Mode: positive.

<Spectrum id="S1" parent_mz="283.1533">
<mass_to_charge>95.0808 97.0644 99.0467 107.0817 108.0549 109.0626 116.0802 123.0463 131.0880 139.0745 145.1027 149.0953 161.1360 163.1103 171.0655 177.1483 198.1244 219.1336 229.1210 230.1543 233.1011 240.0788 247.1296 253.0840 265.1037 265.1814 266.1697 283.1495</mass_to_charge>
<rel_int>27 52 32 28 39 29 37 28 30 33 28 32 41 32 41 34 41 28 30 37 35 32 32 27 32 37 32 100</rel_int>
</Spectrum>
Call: Precursor loses 3 H2O to 229.1210. Fragments with one fitting formula: 108.0549 C5H6N3+, 107.0817 C3H11N2O2+. Observed at 3.2 min.

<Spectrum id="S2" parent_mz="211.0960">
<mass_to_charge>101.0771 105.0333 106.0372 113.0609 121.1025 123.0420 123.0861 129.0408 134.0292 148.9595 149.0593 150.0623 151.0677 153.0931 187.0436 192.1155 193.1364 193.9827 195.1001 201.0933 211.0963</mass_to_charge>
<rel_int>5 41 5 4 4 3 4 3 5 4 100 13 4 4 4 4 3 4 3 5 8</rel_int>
<annotation>"" "C7H5O+ loss of C4H10O3" "" "" "" "" "" "" "" "" "C9H9O2+ loss of C2H6O2" "" "" "" "" "" "" "" "" "" "C11H15O4+ precursor"</annotation>
</Spectrum>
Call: Tentatively 2-(2-Hydroxyethoxy)ethyl benzoate, O=C(OCCOCCO)c1ccccc1 (C11H14O4, [M+H]+). This scan alone may not settle the call. Observed at 3.3 min.
Ranked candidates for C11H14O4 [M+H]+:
- 0.68 2-(2-Hydroxyethoxy)ethyl benzoate, O=C(OCCOCCO)c1ccccc1
- 0.32 something else

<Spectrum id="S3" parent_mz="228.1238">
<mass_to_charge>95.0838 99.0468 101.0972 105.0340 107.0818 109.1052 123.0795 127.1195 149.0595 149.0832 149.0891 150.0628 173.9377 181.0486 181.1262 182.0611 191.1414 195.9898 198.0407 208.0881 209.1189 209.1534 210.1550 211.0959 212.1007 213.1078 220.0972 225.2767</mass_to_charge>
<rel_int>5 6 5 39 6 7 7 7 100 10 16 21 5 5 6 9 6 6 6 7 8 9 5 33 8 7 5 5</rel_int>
<annotation>"" "" "" "C7H5O+ benzoyl" "" "" "C8H11O+ loss of C3H7NO3" "" "C9H9O2+ loss of C2H9NO2" "" "" "" "" "" "" "" "" "" "" "" "" "" "" "C11H15O4+ loss of NH3" "" "" "" ""</annotation>
</Spectrum>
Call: [M+NH4]+ of C11H14O4, probably 2-(2-Hydroxyethoxy)ethyl benzoate, O=C(OCCOCCO)c1ccccc1. This scan alone may not settle the call. Observed at 3.3 min.
Ranked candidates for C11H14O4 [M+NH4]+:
- 0.71 2-(2-Hydroxyethoxy)ethyl benzoate, O=C(OCCOCCO)c1ccccc1
- 0.29 something else

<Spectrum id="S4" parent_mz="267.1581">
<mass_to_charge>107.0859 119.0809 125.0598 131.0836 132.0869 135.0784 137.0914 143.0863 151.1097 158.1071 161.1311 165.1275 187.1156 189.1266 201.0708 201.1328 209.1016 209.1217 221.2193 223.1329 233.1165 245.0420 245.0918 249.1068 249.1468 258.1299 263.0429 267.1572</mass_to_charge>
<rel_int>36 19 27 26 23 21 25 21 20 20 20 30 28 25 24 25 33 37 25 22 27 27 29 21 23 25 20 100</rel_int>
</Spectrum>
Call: Precursor loses H2O to 249.1468. Fragments with one fitting formula: 165.1275 C11H17O+, 125.0598 C7H9O2+, 119.0809 C4H11N2O2+, 107.0859 C8H11+. Observed at 3.3 min.

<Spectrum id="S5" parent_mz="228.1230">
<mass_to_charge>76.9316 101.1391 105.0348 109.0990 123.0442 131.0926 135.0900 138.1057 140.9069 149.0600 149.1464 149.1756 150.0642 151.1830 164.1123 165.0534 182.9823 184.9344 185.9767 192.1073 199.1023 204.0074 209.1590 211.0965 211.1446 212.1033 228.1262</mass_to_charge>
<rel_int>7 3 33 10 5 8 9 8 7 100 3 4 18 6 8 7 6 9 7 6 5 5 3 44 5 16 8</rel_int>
<annotation>"" "" "" "" "C7H7O2+ loss of C4H11NO2" "" "" "" "" "C9H9O2+ loss of C2H9NO2" "" "" "" "" "" "" "" "" "" "" "" "" "" "C11H15O4+ loss of NH3" "" "C11H16O4+•" ""</annotation>
</Spectrum>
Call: [M+NH4]+ of C11H14O4, probably 2-(2-Hydroxyethoxy)ethyl benzoate, O=C(OCCOCCO)c1ccccc1. Likely class: Benzene and substituted derivatives. This scan alone may not settle the call. Observed at 3.3 min.
Ranked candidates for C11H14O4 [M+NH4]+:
- 0.71 2-(2-Hydroxyethoxy)ethyl benzoate, O=C(OCCOCCO)c1ccccc1
- 0.29 something else

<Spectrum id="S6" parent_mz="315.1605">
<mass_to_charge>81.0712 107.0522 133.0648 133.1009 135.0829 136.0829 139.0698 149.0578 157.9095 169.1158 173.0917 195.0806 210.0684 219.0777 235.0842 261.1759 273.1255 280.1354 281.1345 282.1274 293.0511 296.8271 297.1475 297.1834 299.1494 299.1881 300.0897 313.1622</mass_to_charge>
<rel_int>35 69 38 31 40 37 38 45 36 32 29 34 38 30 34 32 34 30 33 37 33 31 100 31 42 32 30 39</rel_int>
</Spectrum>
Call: Tentative composition C19H23O4+. This scan alone may not settle the call. Much of the strong signal is not assigned to this ion. Observed at 3.3 min.

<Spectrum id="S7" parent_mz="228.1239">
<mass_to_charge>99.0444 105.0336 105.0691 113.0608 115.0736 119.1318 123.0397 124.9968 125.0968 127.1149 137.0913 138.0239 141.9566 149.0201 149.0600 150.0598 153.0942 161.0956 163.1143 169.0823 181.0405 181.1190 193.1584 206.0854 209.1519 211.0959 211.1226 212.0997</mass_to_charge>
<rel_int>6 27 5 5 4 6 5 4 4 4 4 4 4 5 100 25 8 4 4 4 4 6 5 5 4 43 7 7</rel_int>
<annotation>"C5H7O2+ loss of C6H11NO2" "C7H5O+ benzoyl" "C8H9+ loss of C3H9NO4" "" "" "" "" "" "C8H13O+ loss of C3H5NO3" "" "" "" "" "" "C9H9O2+ loss of C2H9NO2" "" "" "" "" "" "" "" "" "" "" "C11H15O4+ loss of NH3" "" ""</annotation>
</Spectrum>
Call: [M+NH4]+ of C11H14O4, probably 2-(2-Hydroxyethoxy)ethyl benzoate, O=C(OCCOCCO)c1ccccc1. Likely class: Benzene and substituted derivatives. Observed at 3.4 min.
Ranked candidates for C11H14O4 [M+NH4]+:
- 0.72 2-(2-Hydroxyethoxy)ethyl benzoate, O=C(OCCOCCO)c1ccccc1
- 0.28 something else

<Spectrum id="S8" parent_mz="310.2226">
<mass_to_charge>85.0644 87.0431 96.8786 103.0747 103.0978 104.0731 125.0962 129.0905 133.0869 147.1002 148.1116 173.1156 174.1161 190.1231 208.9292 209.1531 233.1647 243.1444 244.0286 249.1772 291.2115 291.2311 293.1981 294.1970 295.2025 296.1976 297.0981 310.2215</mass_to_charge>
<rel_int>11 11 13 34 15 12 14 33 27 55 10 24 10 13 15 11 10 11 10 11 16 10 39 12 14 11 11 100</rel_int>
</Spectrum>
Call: Fragments with one fitting formula: 103.0978 C3H11N4+. Observed at 3.4 min.

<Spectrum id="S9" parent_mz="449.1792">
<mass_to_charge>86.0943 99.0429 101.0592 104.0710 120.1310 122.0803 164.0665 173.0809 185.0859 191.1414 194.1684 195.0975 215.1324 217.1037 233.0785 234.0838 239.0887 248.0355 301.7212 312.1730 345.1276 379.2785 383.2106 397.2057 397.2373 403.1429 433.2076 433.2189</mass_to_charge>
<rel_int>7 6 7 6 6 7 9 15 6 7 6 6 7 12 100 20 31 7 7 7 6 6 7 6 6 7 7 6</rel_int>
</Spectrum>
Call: Fragments with one fitting formula: 173.0809 C8H13O4+, 104.0710 C4H10NO2+. Observed at 3.4 min.

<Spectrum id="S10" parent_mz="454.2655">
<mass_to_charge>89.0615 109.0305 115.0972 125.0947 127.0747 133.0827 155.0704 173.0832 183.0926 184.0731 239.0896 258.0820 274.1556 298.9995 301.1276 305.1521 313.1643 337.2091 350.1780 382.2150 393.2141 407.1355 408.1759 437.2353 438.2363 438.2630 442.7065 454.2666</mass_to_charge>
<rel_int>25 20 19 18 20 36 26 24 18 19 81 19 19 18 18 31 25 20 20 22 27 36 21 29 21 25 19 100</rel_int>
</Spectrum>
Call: Fragments with one fitting formula: 155.0704 C8H11O3+, 115.0972 C4H11N4+. Observed at 3.4 min.

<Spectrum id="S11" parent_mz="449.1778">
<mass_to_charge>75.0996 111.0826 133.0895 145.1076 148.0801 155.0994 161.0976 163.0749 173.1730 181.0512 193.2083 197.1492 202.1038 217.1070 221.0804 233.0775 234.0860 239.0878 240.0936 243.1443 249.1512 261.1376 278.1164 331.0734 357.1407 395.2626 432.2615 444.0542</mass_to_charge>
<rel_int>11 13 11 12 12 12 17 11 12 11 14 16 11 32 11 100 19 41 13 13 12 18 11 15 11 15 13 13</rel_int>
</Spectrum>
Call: Unassigned. Observed at 3.4 min.

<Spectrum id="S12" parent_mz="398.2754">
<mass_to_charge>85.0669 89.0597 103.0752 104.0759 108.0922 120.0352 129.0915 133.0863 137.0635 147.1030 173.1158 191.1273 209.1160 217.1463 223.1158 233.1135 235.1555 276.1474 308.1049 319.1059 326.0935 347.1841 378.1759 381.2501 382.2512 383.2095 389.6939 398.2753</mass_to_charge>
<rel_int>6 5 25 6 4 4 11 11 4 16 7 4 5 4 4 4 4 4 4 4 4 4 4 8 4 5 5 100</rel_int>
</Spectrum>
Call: Tentative composition C18H40NO8+. Observed at 3.5 min.

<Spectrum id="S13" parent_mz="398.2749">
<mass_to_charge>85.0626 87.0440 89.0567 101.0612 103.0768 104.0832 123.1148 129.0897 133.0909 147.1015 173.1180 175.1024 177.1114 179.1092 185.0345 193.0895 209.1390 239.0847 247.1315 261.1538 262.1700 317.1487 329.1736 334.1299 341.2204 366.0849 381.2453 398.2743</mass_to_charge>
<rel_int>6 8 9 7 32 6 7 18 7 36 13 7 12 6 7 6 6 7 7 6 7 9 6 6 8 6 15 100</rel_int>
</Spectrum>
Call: Fragments with one fitting formula: 147.1015 C7H15O3+, 87.0440 C4H7O2+. Observed at 3.5 min.

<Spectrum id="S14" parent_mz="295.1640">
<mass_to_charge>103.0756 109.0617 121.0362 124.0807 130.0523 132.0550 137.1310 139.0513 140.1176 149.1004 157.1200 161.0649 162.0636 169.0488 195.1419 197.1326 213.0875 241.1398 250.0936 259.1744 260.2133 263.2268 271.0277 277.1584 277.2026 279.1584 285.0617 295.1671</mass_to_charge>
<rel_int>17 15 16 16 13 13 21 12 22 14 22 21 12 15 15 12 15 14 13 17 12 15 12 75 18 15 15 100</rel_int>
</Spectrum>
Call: Fragments with one fitting formula: 140.1176 C7H14N3+, 132.0550 C7H6N3+, 103.0756 C5H11O2+. Observed at 3.5 min.

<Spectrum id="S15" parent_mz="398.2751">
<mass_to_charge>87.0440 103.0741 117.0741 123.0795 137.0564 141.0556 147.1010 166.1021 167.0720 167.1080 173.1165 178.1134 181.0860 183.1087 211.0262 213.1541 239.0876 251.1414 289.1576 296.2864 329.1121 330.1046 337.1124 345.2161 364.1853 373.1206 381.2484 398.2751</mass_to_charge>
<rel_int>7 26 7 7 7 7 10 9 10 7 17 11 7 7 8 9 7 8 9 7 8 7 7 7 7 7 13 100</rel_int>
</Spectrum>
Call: Precursor loses NH3 to 381.2484. Fragments with one fitting formula: 87.0440 C4H7O2+. Observed at 3.5 min.

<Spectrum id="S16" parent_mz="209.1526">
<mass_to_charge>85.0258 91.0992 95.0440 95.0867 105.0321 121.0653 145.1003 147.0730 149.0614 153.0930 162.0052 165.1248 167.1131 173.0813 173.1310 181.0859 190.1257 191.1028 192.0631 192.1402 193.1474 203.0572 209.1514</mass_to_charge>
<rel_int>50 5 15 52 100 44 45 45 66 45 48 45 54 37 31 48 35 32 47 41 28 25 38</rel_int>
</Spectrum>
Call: Precursor loses 2 H2O to 173.1310. Fragments with one fitting formula: 121.0653 C8H9O+. Observed at 3.5 min.

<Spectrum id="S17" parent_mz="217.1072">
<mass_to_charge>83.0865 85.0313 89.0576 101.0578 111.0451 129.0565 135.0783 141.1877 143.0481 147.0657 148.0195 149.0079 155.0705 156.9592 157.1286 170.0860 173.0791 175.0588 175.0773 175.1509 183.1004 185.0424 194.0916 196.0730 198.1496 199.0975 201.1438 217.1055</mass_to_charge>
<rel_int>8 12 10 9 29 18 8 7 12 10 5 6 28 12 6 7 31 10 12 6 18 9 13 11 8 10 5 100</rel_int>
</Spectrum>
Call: Tentative composition C9H14N4NaO+. This scan alone may not settle the call. Observed at 3.6 min.

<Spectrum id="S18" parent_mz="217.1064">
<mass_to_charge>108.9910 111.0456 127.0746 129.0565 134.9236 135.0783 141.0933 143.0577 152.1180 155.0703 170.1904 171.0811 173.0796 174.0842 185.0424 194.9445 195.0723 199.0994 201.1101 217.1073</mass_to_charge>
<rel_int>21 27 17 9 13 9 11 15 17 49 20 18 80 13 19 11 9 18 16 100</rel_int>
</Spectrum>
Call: Tentative composition C9H14N4NaO+. Observed at 3.6 min.

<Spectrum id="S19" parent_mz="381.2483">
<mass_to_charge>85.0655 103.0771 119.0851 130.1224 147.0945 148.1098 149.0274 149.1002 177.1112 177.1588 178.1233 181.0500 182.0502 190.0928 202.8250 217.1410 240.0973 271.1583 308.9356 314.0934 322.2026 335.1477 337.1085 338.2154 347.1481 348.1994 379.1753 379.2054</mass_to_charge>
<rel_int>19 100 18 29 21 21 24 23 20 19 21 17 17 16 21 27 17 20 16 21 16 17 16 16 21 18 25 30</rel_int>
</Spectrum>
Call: Fragments with one fitting formula: 130.1224 C7H16NO+, 119.0851 C9H11+, 85.0655 C5H9O+. Observed at 3.6 min.

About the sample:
Source: Homo sapiens
Instrument: maXis
Method: C18 reverse phase, ESI positive, maXis
Clinical group: psoriasis
Material: skin swab
Extract: ethanol-water (1:1)
Project: Metabolites of psoriasis vs healthy skin Pilot study
MassIVE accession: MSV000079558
